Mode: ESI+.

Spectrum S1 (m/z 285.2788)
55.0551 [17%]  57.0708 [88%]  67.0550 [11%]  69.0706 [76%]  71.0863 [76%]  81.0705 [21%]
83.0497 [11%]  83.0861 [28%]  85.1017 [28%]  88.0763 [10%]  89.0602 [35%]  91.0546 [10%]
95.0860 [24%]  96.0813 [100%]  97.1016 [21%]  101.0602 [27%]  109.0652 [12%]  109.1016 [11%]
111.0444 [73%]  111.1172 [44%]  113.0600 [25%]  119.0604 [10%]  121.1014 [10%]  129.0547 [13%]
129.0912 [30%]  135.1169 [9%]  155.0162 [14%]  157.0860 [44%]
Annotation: Low-mass fragments fit 111.1172 C8H15+, 101.0602 C5H9O2+, 97.1016 C7H13+, 89.0602 C4H9O2+, 85.1017 C6H13+, 83.0861 C6H11+, 83.0497 C5H7O+, 81.0705 C6H9+, 71.0863 C5H11+, 69.0706 C5H9+, 67.0550 C5H7+, 57.0708 C4H9+, 55.0551 C4H7+. Possible markers: 89.0602 (polyethylene glycol unit). Retention time: 53.9 min.

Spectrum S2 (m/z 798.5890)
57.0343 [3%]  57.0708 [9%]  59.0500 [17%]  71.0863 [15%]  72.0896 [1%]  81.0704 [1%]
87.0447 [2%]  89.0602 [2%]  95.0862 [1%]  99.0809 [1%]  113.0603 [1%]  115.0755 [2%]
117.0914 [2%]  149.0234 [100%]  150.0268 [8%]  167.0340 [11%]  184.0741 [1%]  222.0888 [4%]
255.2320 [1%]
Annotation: Low-mass fragments fit 71.0863 C5H11+, 59.0500 C3H7O+, 57.0708 C4H9+. Retention time: 53.9 min.

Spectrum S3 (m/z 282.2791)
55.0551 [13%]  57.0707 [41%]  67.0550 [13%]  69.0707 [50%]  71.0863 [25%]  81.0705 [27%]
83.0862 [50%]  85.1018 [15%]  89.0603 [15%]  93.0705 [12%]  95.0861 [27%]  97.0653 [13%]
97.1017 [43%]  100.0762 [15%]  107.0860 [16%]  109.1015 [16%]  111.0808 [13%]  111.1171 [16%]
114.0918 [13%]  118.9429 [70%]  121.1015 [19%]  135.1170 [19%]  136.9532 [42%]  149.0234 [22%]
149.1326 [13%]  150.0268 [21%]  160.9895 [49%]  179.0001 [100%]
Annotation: Low-mass fragments fit 114.0918 C6H12NO+, 111.1171 C8H15+, 111.0808 C7H11O+, 109.1015 C8H13+, 100.0762 C5H10NO+, 97.1017 C7H13+, 97.0653 C6H9O+, 95.0861 C7H11+, 85.1018 C6H13+, 83.0862 C6H11+, 81.0705 C6H9+, 71.0863 C5H11+, 69.0707 C5H9+, 67.0550 C5H7+, 57.0707 C4H9+, 55.0551 C4H7+. Retention time: 53.9 min.

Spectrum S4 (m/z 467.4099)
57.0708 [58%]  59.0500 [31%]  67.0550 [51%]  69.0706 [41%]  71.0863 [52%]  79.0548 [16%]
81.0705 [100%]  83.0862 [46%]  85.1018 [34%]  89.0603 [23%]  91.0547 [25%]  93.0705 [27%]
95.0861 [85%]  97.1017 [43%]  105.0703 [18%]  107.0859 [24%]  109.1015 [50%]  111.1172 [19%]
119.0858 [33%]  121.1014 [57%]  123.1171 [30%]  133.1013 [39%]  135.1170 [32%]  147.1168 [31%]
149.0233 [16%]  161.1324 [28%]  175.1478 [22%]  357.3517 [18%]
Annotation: Low-mass fragments fit 135.1170 C10H15+, 123.1171 C9H15+, 121.1014 C9H13+, 119.0858 C9H11+, 111.1172 C8H15+, 109.1015 C8H13+, 107.0859 C8H11+, 105.0703 C8H9+, 97.1017 C7H13+, 95.0861 C7H11+, 93.0705 C7H9+, 91.0547 C7H7+, 89.0603 C4H9O2+, 85.1018 C6H13+, 83.0862 C6H11+, 81.0705 C6H9+, 79.0548 C6H7+, 71.0863 C5H11+, 69.0706 C5H9+, 67.0550 C5H7+, 59.0500 C3H7O+, 57.0708 C4H9+. Possible markers: 91.0547 (benzyl or tropylium), 89.0603 (polyethylene glycol unit). Retention time: 53.9 min.

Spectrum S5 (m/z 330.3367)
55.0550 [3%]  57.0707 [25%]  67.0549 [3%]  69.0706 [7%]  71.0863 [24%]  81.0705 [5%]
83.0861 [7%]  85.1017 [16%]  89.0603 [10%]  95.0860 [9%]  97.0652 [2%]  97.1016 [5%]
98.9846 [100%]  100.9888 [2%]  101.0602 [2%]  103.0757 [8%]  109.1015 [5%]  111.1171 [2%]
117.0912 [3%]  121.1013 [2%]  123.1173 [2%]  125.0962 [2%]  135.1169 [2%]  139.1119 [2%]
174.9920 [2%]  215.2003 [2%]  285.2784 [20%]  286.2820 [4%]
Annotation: Low-mass fragments fit 103.0757 C5H11O2+, 95.0860 C7H11+, 89.0603 C4H9O2+, 85.1017 C6H13+, 83.0861 C6H11+, 81.0705 C6H9+, 71.0863 C5H11+, 69.0706 C5H9+, 57.0707 C4H9+. Retention time: 54.0 min.

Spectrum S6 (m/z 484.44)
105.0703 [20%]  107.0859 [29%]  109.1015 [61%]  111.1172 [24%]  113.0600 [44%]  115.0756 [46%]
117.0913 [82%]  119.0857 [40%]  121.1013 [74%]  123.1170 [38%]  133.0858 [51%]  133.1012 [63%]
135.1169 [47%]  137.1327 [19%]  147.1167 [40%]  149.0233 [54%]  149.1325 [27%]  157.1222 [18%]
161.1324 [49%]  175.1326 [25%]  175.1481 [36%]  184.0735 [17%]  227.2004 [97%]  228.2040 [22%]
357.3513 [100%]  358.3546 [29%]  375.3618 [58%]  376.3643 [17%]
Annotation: Low-mass fragments fit 137.1327 C10H17+, 123.1170 C9H15+, 121.1013 C9H13+, 119.0857 C9H11+, 117.0913 C6H13O2+, 115.0756 C6H11O2+, 113.0600 C6H9O2+, 111.1172 C8H15+, 109.1015 C8H13+, 107.0859 C8H11+, 105.0703 C8H9+. Retention time: 54.0 min.

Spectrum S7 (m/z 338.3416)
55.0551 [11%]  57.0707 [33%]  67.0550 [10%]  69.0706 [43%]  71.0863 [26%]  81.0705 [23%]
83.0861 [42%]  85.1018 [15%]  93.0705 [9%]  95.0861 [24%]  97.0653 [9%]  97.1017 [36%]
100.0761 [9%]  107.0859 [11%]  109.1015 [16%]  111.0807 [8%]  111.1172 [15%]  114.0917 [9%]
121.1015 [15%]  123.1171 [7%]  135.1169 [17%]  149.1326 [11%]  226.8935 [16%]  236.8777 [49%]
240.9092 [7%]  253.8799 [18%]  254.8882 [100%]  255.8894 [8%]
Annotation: Low-mass fragments fit 123.1171 C9H15+, 121.1015 C9H13+, 114.0917 C6H12NO+, 111.1172 C8H15+, 111.0807 C7H11O+, 109.1015 C8H13+, 107.0859 C8H11+, 100.0761 C5H10NO+, 97.1017 C7H13+, 97.0653 C6H9O+, 95.0861 C7H11+, 93.0705 C7H9+, 85.1018 C6H13+, 83.0861 C6H11+, 81.0705 C6H9+, 71.0863 C5H11+, 69.0706 C5H9+, 67.0550 C5H7+, 57.0707 C4H9+, 55.0551 C4H7+. Retention time: 53.9 min.

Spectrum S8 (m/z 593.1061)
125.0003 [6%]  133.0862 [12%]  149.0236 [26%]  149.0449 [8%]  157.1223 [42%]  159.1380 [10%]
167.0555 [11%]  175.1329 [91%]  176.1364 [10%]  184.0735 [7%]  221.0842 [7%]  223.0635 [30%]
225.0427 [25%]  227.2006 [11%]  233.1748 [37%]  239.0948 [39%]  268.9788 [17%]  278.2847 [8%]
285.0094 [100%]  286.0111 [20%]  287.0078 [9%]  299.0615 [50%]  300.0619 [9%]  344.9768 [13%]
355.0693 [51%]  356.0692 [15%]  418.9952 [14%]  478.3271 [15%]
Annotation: Likely siloxane background ion. Retention time: 53.8 min.

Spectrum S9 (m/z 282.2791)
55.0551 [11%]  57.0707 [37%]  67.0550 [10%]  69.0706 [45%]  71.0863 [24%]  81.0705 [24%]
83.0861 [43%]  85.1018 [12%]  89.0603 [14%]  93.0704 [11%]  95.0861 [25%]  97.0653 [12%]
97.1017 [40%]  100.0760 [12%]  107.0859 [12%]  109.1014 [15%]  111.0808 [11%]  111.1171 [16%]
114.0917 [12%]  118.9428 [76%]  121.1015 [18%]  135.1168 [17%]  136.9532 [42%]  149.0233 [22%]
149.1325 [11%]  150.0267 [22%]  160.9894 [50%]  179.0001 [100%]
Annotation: Low-mass fragments fit 114.0917 C6H12NO+, 111.1171 C8H15+, 111.0808 C7H11O+, 109.1014 C8H13+, 100.0760 C5H10NO+, 97.1017 C7H13+, 97.0653 C6H9O+, 95.0861 C7H11+, 85.1018 C6H13+, 83.0861 C6H11+, 81.0705 C6H9+, 71.0863 C5H11+, 69.0706 C5H9+, 67.0550 C5H7+, 57.0707 C4H9+. Retention time: 53.8 min.

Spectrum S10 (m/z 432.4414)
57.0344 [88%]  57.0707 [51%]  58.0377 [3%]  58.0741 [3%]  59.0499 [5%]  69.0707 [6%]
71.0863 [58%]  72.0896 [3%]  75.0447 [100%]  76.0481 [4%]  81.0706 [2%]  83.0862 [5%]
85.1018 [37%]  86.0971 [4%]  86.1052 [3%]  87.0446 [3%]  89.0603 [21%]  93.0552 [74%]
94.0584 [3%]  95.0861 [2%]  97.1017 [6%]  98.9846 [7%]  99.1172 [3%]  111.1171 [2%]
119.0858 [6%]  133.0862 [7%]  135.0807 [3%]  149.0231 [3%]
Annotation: Low-mass fragments fit 119.0858 C9H11+, 97.1017 C7H13+, 93.0552 C3H9O3+, 89.0603 C4H9O2+, 85.1018 C6H13+, 75.0447 C3H7O2+, 71.0863 C5H11+, 69.0707 C5H9+, 59.0499 C3H7O+, 57.0707 C4H9+, 57.0344 C3H5O+. Possible markers: 89.0603 (polyethylene glycol unit). Retention time: 53.7 min.

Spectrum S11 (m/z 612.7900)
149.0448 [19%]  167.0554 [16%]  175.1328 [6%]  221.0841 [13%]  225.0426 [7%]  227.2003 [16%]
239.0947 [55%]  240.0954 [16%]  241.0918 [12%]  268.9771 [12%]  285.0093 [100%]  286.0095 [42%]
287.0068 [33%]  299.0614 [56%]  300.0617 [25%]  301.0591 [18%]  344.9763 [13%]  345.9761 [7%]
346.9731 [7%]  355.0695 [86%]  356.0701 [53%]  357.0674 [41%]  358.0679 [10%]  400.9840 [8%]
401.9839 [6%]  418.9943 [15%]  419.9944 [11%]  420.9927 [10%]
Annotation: Reads as salt cluster ion (C5H8O18S2Na5K2+). Retention time: 54.0 min.

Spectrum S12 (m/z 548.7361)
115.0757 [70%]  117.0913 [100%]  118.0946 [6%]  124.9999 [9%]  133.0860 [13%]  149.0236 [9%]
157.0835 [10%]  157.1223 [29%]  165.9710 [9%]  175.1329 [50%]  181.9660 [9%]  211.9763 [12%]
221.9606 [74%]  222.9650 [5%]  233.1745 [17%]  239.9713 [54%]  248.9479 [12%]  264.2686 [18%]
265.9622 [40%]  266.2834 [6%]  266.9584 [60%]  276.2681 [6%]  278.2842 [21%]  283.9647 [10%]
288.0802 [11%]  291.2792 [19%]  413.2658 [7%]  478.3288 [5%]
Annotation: Low-mass fragments fit 117.0913 C6H13O2+, 115.0757 C6H11O2+. Retention time: 53.7 min.

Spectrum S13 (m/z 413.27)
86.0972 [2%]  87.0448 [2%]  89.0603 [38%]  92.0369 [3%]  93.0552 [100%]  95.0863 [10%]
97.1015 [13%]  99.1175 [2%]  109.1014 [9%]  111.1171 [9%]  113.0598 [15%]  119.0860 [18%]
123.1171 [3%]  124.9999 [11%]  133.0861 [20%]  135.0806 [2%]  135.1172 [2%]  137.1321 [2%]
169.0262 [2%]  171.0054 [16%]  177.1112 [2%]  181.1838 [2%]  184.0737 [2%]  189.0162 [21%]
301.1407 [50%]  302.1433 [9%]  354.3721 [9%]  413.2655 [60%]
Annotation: Low-mass fragments fit 119.0860 C9H11+, 111.1171 C8H15+, 109.1014 C8H13+, 97.1015 C7H13+, 95.0863 C7H11+, 93.0552 C3H9O3+, 89.0603 C4H9O2+. Possible markers: 89.0603 (polyethylene glycol unit). Retention time: 53.8 min.

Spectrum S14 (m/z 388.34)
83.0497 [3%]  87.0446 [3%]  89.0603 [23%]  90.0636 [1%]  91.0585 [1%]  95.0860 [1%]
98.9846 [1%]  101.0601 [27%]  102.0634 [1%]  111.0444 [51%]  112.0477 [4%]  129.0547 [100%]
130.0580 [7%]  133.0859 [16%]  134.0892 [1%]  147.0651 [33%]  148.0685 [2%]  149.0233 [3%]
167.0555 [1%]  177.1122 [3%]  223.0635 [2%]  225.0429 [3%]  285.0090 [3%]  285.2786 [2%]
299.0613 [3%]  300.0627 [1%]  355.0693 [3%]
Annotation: Low-mass fragments fit 111.0444 C6H7O2+, 101.0601 C5H9O2+, 89.0603 C4H9O2+. Possible markers: 89.0603 (polyethylene glycol unit). Retention time: 54.1 min.

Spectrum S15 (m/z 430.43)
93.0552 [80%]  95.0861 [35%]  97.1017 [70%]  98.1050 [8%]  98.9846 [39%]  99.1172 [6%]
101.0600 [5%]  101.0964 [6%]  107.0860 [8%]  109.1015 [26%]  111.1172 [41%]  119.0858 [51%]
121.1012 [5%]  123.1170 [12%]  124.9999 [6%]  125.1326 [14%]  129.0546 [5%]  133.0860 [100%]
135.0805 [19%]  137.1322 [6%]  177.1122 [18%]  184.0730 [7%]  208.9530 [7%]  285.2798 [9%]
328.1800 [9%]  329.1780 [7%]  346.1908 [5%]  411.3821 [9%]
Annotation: Low-mass fragments fit 125.1326 C9H17+, 123.1170 C9H15+, 119.0858 C9H11+, 111.1172 C8H15+, 109.1015 C8H13+, 107.0860 C8H11+, 101.0964 C6H13O+, 99.1172 C7H15+, 97.1017 C7H13+, 95.0861 C7H11+, 93.0552 C3H9O3+. Retention time: 54.0 min.

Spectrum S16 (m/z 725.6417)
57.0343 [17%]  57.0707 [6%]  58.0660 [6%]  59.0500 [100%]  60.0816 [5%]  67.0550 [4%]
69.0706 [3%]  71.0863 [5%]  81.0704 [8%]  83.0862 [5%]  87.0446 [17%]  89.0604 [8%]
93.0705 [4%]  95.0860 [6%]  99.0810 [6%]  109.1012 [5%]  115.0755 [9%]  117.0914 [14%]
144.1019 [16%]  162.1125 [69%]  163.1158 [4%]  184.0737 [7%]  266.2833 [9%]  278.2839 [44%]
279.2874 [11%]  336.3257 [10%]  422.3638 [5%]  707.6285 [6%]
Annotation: Low-mass fragments fit 117.0914 C6H13O2+, 99.0810 C6H11O+, 95.0860 C7H11+, 89.0604 C4H9O2+, 87.0446 C4H7O2+, 81.0704 C6H9+, 60.0816 C3H10N+, 59.0500 C3H7O+, 58.0660 C3H8N+, 57.0707 C4H9+, 57.0343 C3H5O+. Retention time: 53.8 min.

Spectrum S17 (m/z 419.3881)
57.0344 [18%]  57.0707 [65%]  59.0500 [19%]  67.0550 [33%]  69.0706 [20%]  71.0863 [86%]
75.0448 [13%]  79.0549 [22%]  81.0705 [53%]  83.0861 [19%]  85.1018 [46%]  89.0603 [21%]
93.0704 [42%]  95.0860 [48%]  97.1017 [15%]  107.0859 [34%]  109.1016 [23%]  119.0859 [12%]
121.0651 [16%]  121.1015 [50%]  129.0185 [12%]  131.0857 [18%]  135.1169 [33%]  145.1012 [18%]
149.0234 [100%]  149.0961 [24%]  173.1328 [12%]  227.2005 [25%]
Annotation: Low-mass fragments fit 173.1328 C13H17+, 131.0857 C10H11+, 121.1015 C9H13+, 121.0651 C8H9O+, 119.0859 C9H11+, 109.1016 C8H13+, 107.0859 C8H11+, 97.1017 C7H13+, 95.0860 C7H11+, 93.0704 C7H9+, 89.0603 C4H9O2+, 85.1018 C6H13+, 83.0861 C6H11+, 81.0705 C6H9+, 79.0549 C6H7+, 75.0448 C3H7O2+, 71.0863 C5H11+, 69.0706 C5H9+, 67.0550 C5H7+, 59.0500 C3H7O+, 57.0707 C4H9+, 57.0344 C3H5O+. Possible markers: 89.0603 (polyethylene glycol unit). Retention time: 53.7 min.

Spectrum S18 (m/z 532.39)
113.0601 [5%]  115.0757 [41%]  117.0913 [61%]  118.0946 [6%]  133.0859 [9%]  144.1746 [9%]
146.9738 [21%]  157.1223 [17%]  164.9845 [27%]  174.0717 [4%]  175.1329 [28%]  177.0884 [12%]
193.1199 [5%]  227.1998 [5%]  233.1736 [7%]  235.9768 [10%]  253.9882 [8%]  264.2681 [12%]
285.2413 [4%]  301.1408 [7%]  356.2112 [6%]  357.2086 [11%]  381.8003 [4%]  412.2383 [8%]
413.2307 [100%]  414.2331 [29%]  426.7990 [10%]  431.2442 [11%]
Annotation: Low-mass fragments fit 117.0913 C6H13O2+, 115.0757 C6H11O2+, 113.0601 C6H9O2+. Retention time: 54.0 min.

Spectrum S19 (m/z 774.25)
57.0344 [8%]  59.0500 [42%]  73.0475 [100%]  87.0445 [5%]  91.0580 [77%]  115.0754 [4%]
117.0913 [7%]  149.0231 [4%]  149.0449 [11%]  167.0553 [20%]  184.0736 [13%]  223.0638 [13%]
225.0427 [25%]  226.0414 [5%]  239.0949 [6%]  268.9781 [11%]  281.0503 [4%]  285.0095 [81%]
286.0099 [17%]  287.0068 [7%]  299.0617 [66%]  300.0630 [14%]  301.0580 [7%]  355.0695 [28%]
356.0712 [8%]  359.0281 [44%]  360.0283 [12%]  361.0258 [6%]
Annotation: Likely siloxane background ion. Retention time: 53.8 min.

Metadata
Sample origin: Theonella swinhoei
Acquired on: Q Exactive
Preparation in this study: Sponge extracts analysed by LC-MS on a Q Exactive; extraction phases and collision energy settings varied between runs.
Dataset: Theonella swinhoei (white chemotype)
